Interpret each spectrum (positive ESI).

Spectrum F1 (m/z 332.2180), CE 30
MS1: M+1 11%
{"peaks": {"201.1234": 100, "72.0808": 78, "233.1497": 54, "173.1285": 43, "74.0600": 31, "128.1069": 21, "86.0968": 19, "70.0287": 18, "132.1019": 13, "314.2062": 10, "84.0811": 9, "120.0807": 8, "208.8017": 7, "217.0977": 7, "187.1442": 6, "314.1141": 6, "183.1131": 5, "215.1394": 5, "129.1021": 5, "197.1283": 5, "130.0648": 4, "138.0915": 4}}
Ion C15H30N3O5+, likely [M+H]+ of C15H29N3O5; structure open. Class: Polypeptides. Observed at 427 s.
Peak formulas, by exact mass: 70.0287 = C3H4NO+; 72.0808 = C4H10N+; 74.0600 = C3H8NO+; 84.0811 = C5H10N+; 86.0968 = C5H12N+; 120.0807 = C8H10N+; 128.1069 = C7H14NO+; 129.1021 = C6H13N2O+; 130.0648 = C9H8N+; 132.1019 = C6H14NO2+; 138.0915 = C8H12NO+ (loss of C7H18N2O4); 173.1285 = C8H17N2O2+ (loss of C7H13NO3); 183.1131 = C9H15N2O2+ (loss of C6H15NO3); 187.1442 = C9H19N2O2+ (loss of C6H11NO3); 197.1283 = C10H17N2O2+ (loss of C5H13NO3); 201.1234 = C9H17N2O3+ (loss of C6H13NO2); 215.1394 = C10H19N2O3+ (loss of C5H11NO2); 233.1497 = C10H21N2O4+ (loss of C5H9NO)
Candidates for C15H29N3O5 [M+H]+, with the chance of each: Val-Thr-Leu, CC(C)CC(NC(=O)C(NC(=O)C(N)C(C)C)C(C)O)C(=O)O 0.16; Val-Thr-Ile, CCC(C)C(NC(=O)C(NC(=O)C(N)C(C)C)C(C)O)C(=O)O 0.06; none of these 0.78

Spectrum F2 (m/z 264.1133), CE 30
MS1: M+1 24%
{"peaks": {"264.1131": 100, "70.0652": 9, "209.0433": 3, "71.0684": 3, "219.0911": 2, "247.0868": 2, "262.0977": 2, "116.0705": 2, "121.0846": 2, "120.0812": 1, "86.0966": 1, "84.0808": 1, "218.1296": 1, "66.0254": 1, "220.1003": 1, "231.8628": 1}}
Tentative composition C16H14N3O+. Observed at 419 s.

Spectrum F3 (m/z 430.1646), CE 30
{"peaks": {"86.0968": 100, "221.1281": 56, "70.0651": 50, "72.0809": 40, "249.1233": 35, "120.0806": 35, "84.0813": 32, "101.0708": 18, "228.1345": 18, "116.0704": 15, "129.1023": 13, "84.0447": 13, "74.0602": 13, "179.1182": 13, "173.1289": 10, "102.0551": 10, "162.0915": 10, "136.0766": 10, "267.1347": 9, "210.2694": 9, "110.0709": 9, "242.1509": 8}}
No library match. Tentative formulas, best first: C18H28N3O7S+ (93% of fragment height). Fragments with one fitting formula: 173.1289 C8H17N2O2+, 129.1023 C6H13N2O+, 120.0806 C8H10N+, 116.0704 C5H10NO2+, 110.0709 C5H8N3+, 102.0551 C4H8NO2+, 101.0708 C4H9N2O+, 86.0968 C5H12N+, 84.0813 C5H10N+, 84.0447 C4H6NO+, 74.0602 C3H8NO+, 72.0809 C4H10N+, 70.0651 C4H8N+. The spectrum may be mixed. Observed at 419 s.

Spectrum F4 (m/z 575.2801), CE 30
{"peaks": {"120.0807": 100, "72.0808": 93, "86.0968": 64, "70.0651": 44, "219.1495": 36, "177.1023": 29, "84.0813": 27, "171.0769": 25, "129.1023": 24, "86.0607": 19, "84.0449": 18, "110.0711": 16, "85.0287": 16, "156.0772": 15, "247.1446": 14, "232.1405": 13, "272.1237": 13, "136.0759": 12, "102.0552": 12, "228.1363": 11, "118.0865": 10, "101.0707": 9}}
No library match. Formula: undetermined. Fragments with one fitting formula: 171.0769 C7H11N2O3+, 156.0772 C6H10N3O2+, 136.0759 C8H10NO+, 129.1023 C6H13N2O+, 120.0807 C8H10N+, 118.0865 C5H12NO2+, 110.0711 C5H8N3+, 102.0552 C4H8NO2+, 101.0707 C4H9N2O+, 86.0968 C5H12N+, 85.0287 C4H5O2+, 84.0813 C5H10N+, 84.0449 C4H6NO+, 72.0808 C4H10N+, 70.0651 C4H8N+. Observed at 423 s.

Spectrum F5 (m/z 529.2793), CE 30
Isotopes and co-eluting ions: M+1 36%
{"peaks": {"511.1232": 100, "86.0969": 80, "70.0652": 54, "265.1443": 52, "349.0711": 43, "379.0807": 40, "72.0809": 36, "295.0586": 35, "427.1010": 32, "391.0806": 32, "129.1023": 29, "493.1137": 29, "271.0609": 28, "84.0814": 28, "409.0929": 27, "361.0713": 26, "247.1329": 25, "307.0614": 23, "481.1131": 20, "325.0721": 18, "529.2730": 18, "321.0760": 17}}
Possibly a dimer of the ion at 265.1443. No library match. Formula: undetermined. Fragments with one fitting formula: 129.1023 C6H13N2O+, 86.0969 C5H12N+, 72.0809 C4H10N+, 70.0652 C4H8N+. Observed at 417 s.

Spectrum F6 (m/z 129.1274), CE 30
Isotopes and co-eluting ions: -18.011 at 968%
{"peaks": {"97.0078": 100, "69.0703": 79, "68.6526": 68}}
The ion is C8H17O+. A better scan would help confirm this. Much of the strong signal is not assigned to this ion. Observed at 422 s.

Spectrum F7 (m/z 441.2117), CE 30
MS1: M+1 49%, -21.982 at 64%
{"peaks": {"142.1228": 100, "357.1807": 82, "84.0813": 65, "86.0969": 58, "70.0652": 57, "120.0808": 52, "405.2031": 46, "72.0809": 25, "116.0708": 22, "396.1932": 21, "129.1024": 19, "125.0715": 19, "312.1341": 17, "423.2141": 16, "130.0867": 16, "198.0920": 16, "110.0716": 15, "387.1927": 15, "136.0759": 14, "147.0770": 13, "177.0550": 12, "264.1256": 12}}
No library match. Formula: undetermined. Fragments with one fitting formula: 147.0770 C5H11N2O3+, 142.1228 C8H16NO+, 136.0759 C8H10NO+, 130.0867 C6H12NO2+, 129.1024 C6H13N2O+, 125.0715 C6H9N2O+, 120.0808 C8H10N+, 116.0708 C5H10NO2+, 110.0716 C5H8N3+, 86.0969 C5H12N+, 84.0813 C5H10N+, 72.0809 C4H10N+, 70.0652 C4H8N+. Observed at 420 s.

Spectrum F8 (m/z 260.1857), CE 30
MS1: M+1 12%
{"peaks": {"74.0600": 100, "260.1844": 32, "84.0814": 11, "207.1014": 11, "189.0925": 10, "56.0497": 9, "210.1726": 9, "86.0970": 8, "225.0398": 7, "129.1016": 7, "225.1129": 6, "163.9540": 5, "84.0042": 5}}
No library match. Tentative formulas, best first: C13H26NO4+ (47% of fragment height). Under C13H26NO4+: peaks explained: 86.0970 C5H12N+, 84.0814 C5H10N+, 74.0600 C3H8NO+, 56.0497 C3H6N+. Observed at 427 s.

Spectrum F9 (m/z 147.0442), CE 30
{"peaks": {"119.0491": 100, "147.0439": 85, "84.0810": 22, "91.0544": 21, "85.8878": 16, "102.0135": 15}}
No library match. Formula: undetermined. Neutral losses: CO to 119.0491. Fragments with one fitting formula: 91.0544 C7H7+, 84.0810 C5H10N+. Observed at 426 s.

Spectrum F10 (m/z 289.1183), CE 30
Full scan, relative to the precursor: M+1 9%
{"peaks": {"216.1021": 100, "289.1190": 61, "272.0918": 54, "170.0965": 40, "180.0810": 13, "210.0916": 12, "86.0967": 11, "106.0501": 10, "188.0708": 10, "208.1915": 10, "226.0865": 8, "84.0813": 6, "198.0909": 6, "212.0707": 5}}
Tentatively O=C(O)CCC1NC(C(=O)O)Cc2c1[nH]c1ccccc21 (C15H16N2O4, [M+H]+). Class: Harmala alkaloids. Observed at 424 s.
Peak formulas, by exact mass: 84.0813 = C5H10N+; 86.0967 = C5H12N+; 106.0501 = C3H8NO3+ (loss of C12H9NO); 170.0965 = C12H12N+ (loss of C3H5NO4); 180.0810 = C13H10N+ (loss of C2H7NO4); 188.0708 = C11H10NO2+ (loss of C4H7NO2); 198.0909 = C13H12NO+ (loss of C2H5NO3); 210.0916 = C14H12NO+ (loss of CH5NO3); 212.0707 = C13H10NO2+ (loss of C2H7NO2); 216.1021 = C13H14NO2+ (loss of C2H3NO2); 226.0865 = C14H12NO2+ (loss of CH5NO2); 272.0918 = C15H14NO4+ (loss of NH3); 289.1190 = C15H17N2O4+ precursor
Candidates for C15H16N2O4 [M+H]+, with the chance of each: O=C(O)CCC1NC(C(=O)O)Cc2c1[nH]c1ccccc21 0.58; O=C(O)CCC1(C(=O)O)NCCc2c1[nH]c1ccccc21 0.04; none of these 0.38

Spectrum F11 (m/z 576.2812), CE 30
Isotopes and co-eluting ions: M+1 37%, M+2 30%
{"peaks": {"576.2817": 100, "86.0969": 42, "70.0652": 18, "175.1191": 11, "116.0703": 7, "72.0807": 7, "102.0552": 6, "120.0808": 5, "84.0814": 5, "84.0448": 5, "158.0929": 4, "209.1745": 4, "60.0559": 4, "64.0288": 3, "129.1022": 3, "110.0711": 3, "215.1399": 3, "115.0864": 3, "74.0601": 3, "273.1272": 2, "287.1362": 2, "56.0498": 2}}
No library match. Formula: undetermined. Fragments with one fitting formula: 158.0929 C6H12N3O2+, 129.1022 C6H13N2O+, 120.0808 C8H10N+, 116.0703 C5H10NO2+, 115.0864 C5H11N2O+, 110.0711 C5H8N3+, 102.0552 C4H8NO2+, 86.0969 C5H12N+, 84.0448 C4H6NO+, 74.0601 C3H8NO+, 72.0807 C4H10N+, 70.0652 C4H8N+, 56.0498 C3H6N+. Observed at 424 s.

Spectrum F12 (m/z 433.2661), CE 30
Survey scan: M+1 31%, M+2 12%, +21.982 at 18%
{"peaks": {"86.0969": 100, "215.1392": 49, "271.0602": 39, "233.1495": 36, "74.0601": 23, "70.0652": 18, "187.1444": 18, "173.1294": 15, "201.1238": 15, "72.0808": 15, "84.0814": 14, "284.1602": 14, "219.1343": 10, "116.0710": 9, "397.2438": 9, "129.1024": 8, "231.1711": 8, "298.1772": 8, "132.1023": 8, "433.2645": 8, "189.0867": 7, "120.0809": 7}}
Ion C19H37N4O7+, likely [M+H]+ of C19H36N4O7; structure open. Observed at 419 s.
Peak formulas, by exact mass: 70.0652 = C4H8N+; 72.0808 = C4H10N+; 74.0601 = C3H8NO+; 84.0814 = C5H10N+; 86.0969 = C5H12N+; 116.0710 = C5H10NO2+; 120.0809 = C8H10N+; 129.1024 = C6H13N2O+; 132.1023 = C6H14NO2+; 173.1294 = C8H17N2O2+; 187.1444 = C9H19N2O2+; 189.0867 = C7H13N2O4+; 201.1238 = C9H17N2O3+; 215.1392 = C10H19N2O3+; 219.1343 = C9H19N2O4+; 231.1711 = C11H23N2O3+; 233.1495 = C10H21N2O4+; 284.1602 = C13H22N3O4+ (loss of C6H15NO3); 298.1772 = C14H24N3O4+ (loss of C5H13NO3); 397.2438 = C19H33N4O5+ (loss of 2 H2O); 433.2645 = C19H37N4O7+ precursor

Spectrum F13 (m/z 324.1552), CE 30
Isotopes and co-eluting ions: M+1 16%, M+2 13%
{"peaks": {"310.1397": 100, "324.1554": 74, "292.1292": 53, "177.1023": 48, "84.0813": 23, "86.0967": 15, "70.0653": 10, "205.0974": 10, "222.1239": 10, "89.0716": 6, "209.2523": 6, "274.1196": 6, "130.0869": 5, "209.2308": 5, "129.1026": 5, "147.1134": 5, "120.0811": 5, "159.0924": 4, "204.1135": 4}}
Tentative composition C15H22N3O5+. Observed at 425 s.
Peak formulas, by exact mass: 70.0653 = C4H8N+; 84.0813 = C5H10N+; 86.0967 = C5H12N+; 89.0716 = C3H9N2O+; 120.0811 = C8H10N+; 129.1026 = C6H13N2O+ (loss of C9H9NO4); 130.0869 = C6H12NO2+ (loss of C9H10N2O3); 147.1134 = C6H15N2O2+ (loss of C9H7NO3); 159.0924 = C10H11N2+ (loss of C5H11NO5); 177.1023 = C10H13N2O+ (loss of C5H9NO4); 204.1135 = C11H14N3O+ (loss of C4H8O4); 205.0974 = C11H13N2O2+ (loss of C4H9NO3); 222.1239 = C11H16N3O2+ (loss of C4H6O3); 274.1196 = C14H16N3O3+ (loss of CH6O2); 292.1292 = C14H18N3O4+ (loss of CH4O); 310.1397 = C14H20N3O5+ (loss of CH2); 324.1554 = C15H22N3O5+ precursor

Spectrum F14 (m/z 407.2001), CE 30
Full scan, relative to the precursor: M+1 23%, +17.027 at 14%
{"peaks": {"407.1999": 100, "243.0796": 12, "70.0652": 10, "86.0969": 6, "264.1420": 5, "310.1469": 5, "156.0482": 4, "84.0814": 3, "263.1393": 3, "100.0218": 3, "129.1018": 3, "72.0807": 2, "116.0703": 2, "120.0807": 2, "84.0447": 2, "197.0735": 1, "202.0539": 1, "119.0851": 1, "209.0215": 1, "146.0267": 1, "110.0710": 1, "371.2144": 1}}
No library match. Tentative formulas, best first: C21H31N2O4S+ (83% of fragment height). Top candidate: [M+H]+ of C21H30N2O4S. Under C21H31N2O4S+: main product ions: 310.1469 C16H24NO3S+, 264.1420 C15H22NOS+, 263.1393 C14H19N2O3+, 243.0796 C10H15N2O3S+, 202.0539 C8H12NO3S+, 197.0735 C9H13N2OS+, 156.0482 C7H10NOS+, 146.0267 C5H8NO2S+, 129.1018 C6H13N2O+, 120.0807 C8H10N+, 119.0851 C9H11+, 116.0703 C5H10NO2+, 100.0218 C4H6NS+, 86.0969 C5H12N+, 84.0814 C5H10N+, 84.0447 C4H6NO+, 72.0807 C4H10N+, 70.0652 C4H8N+. Observed at 419 s.

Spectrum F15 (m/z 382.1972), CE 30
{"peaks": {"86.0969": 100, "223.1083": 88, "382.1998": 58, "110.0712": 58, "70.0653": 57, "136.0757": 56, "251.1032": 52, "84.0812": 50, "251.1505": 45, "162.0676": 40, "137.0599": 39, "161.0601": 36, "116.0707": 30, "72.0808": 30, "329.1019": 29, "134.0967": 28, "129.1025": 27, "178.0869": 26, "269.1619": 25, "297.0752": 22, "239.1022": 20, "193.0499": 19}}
Tentative composition C18H28N3O6+. The spectrum may be mixed. Observed at 422 s.
Peak formulas, by exact mass: 70.0653 = C4H8N+; 72.0808 = C4H10N+; 84.0812 = C5H10N+; 86.0969 = C5H12N+; 110.0712 = C5H8N3+; 116.0707 = C5H10NO2+; 129.1025 = C6H13N2O+; 134.0967 = C9H12N+; 136.0757 = C8H10NO+; 137.0599 = C8H9O2+; 161.0601 = C10H9O2+; 162.0676 = C10H10O2+•; 178.0869 = C10H12NO2+; 193.0499 = C10H9O4+ (loss of C8H19N3O2); 223.1083 = C11H15N2O3+ (loss of C7H13NO3); 239.1022 = C11H15N2O4+ (loss of C7H13NO2); 251.1032 = C12H15N2O4+ (loss of C6H13NO2); 269.1619 = C14H23NO4+•; 382.1998 = C18H28N3O6+ precursor
Candidates for C18H27N3O6 [M+H]+, with the chance of each: Ser-Tyr-Leu, CC(C)CC(NC(=O)C(Cc1ccc(O)cc1)NC(=O)C(N)CO)C(=O)O 0.13; Tyr-Ser-Leu, CC(C)CC(NC(=O)C(CO)NC(=O)C(N)Cc1ccc(O)cc1)C(=O)O 0.09; Ser-Tyr-Ile, CCC(C)C(NC(=O)C(Cc1ccc(O)cc1)NC(=O)C(N)CO)C(=O)O 0.05; Leu-Ser-Tyr, CC(C)CC(N)C(=O)NC(CO)C(=O)NC(Cc1ccc(O)cc1)C(=O)O 0.04; none of these 0.69

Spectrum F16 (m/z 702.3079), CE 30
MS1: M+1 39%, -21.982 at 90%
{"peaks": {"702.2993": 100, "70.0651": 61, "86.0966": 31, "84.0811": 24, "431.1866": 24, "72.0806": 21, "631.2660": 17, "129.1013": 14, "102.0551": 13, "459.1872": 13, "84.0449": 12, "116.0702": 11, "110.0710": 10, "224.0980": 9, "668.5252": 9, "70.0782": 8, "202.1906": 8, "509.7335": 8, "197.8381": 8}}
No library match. Formula: undetermined. Fragments with one fitting formula: 116.0702 C5H10NO2+, 110.0710 C5H8N3+, 102.0551 C4H8NO2+, 86.0966 C5H12N+, 84.0811 C5H10N+, 84.0449 C4H6NO+, 72.0806 C4H10N+, 70.0651 C4H8N+. Observed at 426 s.

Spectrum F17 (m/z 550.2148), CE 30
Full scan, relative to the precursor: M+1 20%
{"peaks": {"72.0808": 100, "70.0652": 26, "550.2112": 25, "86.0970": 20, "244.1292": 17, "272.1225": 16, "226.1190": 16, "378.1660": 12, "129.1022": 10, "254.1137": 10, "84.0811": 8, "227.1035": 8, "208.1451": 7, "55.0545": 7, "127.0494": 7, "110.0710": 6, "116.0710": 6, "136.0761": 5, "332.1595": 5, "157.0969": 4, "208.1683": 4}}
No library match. Formula: undetermined. Fragments with one fitting formula: 136.0761 C8H10NO+, 129.1022 C6H13N2O+, 116.0710 C5H10NO2+, 110.0710 C5H8N3+, 86.0970 C5H12N+, 84.0811 C5H10N+, 72.0808 C4H10N+, 70.0652 C4H8N+, 55.0545 C4H7+. Observed at 417 s.

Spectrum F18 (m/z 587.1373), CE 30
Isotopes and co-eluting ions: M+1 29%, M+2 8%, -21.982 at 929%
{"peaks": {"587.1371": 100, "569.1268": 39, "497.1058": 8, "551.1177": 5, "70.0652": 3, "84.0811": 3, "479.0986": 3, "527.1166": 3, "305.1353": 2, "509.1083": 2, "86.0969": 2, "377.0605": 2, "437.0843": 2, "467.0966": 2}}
[M+Na]+ of C26H28O14; probably Schaftoside, O=c1cc(-c2ccc(O)cc2)oc2c(C3OCC(O)C(O)C3O)c(O)c(C3OC(CO)C(O)C(O)C3O)c(O)c12 or a near isomer. Class: Flavonoids. Observed at 417 s.
Peak formulas, by exact mass: 305.1353 = C15H22NaO5+; 437.0843 = C21H18NaO9+ (loss of C5H10O5); 479.0986 = C25H19O10+ (loss of CH9NaO4); 497.1058 = C23H22NaO11+ (loss of C3H6O3); 509.1083 = C26H21O11+ (loss of H7NaO3); 527.1166 = C24H24NaO12+ (loss of C2H4O2); 569.1268 = C26H26NaO13+ (loss of H2O); 587.1371 = C26H28NaO14+ precursor
Candidates for C26H28O14 [M+Na]+, with the chance of each: Isoschaftoside, O=c1cc(-c2ccc(O)cc2)oc2c(C3OC(CO)C(O)C(O)C3O)c(O)c(C3OCC(O)C(O)C3O)c(O)c12 0.07; Schaftoside, O=c1cc(-c2ccc(O)cc2)oc2c(C3OCC(O)C(O)C3O)c(O)c(C3OC(CO)C(O)C(O)C3O)c(O)c12 0.06; Apigenin 6-C-glucoside 8-C-arabinoside, O=c1cc(-c2ccc(O)cc2)oc2c(C3OC(CO)C(O)C3O)c(O)c(C3OC(CO)C(O)C(O)C3O)c(O)c12 0.04; none of these 0.83

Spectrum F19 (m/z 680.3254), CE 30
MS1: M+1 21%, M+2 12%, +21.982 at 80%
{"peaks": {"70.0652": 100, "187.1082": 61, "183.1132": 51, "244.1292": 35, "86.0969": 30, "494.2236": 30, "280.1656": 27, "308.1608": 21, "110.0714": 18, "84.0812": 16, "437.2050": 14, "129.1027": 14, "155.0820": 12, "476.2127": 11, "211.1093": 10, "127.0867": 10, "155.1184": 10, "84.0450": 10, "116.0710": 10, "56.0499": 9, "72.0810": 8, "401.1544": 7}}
Ion C30H46N7O11+, likely [M+H]+ of C30H45N7O11; structure open. Class: Polypeptides. Observed at 426 s.
Peak formulas, by exact mass: 56.0499 = C3H6N+; 70.0652 = C4H8N+; 72.0810 = C4H10N+; 84.0450 = C4H6NO+; 84.0812 = C5H10N+; 86.0969 = C5H12N+; 110.0714 = C5H8N3+; 116.0710 = C5H10NO2+; 127.0867 = C6H11N2O+; 129.1027 = C6H13N2O+; 155.0820 = C7H11N2O2+; 155.1184 = C8H15N2O+; 183.1132 = C9H15N2O2+; 187.1082 = C8H15N2O3+; 244.1292 = C10H18N3O4+; 280.1656 = C14H22N3O3+; 308.1608 = C15H22N3O4+; 476.2127 = C21H34NO11+; 494.2236 = C22H32N5O8+ (loss of C8H14N2O3)

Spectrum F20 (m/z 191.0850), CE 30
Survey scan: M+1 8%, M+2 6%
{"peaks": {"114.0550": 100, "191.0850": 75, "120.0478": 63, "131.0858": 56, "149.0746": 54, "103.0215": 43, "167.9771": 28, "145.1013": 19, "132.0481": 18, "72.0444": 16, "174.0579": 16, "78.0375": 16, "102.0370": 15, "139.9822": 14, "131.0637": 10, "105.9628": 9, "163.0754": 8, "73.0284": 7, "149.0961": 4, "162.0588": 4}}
Ion C7H15N2O2S+, likely [M+H]+ of C7H14N2O2S; structure open. Class: Carboxylic acids and derivatives. Observed at 421 s.
Peak formulas, by exact mass: 72.0444 = C3H6NO+ (loss of C4H9NOS); 73.0284 = C3H5O2+ (loss of C4H10N2S); 78.0375 = C2H8NS+ (loss of C5H7NO2); 102.0370 = C4H8NS+ (loss of C3H7NO2); 103.0215 = C4H7OS+ (loss of C3H8N2O); 114.0550 = C5H8NO2+ (loss of C2H7NS); 120.0478 = C4H10NOS+ (loss of C3H5NO); 131.0637 = C5H11N2S+ (loss of C2H4O2); 132.0481 = C5H10NOS+ (loss of C2H5NO); 149.0746 = C5H13N2OS+ (loss of C2H2O); 162.0588 = C6H12NO2S+ (loss of CH3N); 174.0579 = C7H12NO2S+ (loss of NH3); 191.0850 = C7H15N2O2S+ precursor
Candidates for C7H14N2O2S [M+H]+, with the chance of each: S-[2-(3-aminopropanoylamino)ethyl] ethanethioate, CC(=O)SCCNC(=O)CCN 0.38; CC(=O)NCCC(=O)SCCN (in silico) 0.04; none of these 0.58

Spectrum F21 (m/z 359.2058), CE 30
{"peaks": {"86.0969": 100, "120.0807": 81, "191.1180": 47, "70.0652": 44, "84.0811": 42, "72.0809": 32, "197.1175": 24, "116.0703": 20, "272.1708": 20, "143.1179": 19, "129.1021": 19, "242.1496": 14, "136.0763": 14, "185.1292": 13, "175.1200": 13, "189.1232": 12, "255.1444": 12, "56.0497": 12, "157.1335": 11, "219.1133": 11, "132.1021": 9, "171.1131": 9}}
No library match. Formula: undetermined. Fragments with one fitting formula: 171.1131 C8H15N2O2+, 157.1335 C8H17N2O+, 143.1179 C7H15N2O+, 136.0763 C8H10NO+, 132.1021 C6H14NO2+, 129.1021 C6H13N2O+, 120.0807 C8H10N+, 116.0703 C5H10NO2+, 86.0969 C5H12N+, 84.0811 C5H10N+, 72.0809 C4H10N+, 70.0652 C4H8N+, 56.0497 C3H6N+. Observed at 424 s.

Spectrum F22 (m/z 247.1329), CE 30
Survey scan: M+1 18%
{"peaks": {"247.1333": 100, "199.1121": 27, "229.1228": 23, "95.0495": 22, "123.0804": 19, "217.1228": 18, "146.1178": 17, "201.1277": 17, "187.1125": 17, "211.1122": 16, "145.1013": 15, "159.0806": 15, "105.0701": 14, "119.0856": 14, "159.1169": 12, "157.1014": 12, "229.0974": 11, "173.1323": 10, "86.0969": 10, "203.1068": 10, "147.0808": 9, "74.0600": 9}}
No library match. Formula: undetermined. Neutral losses: H2O to 229.1228, CH2O to 217.1228, CH2O2 to 201.1277, C2H4O2 to 187.1125. Fragments with one fitting formula: 173.1323 C13H17+, 159.1169 C12H15+, 157.1014 C12H13+, 145.1013 C11H13+, 123.0804 C8H11O+, 119.0856 C9H11+, 105.0701 C8H9+, 95.0495 C6H7O+, 86.0969 C5H12N+, 74.0600 C3H8NO+. Observed at 417 s.

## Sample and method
Instrument: Thermo Q Exactive Orbitrap
Run type: pooled QC
Sample: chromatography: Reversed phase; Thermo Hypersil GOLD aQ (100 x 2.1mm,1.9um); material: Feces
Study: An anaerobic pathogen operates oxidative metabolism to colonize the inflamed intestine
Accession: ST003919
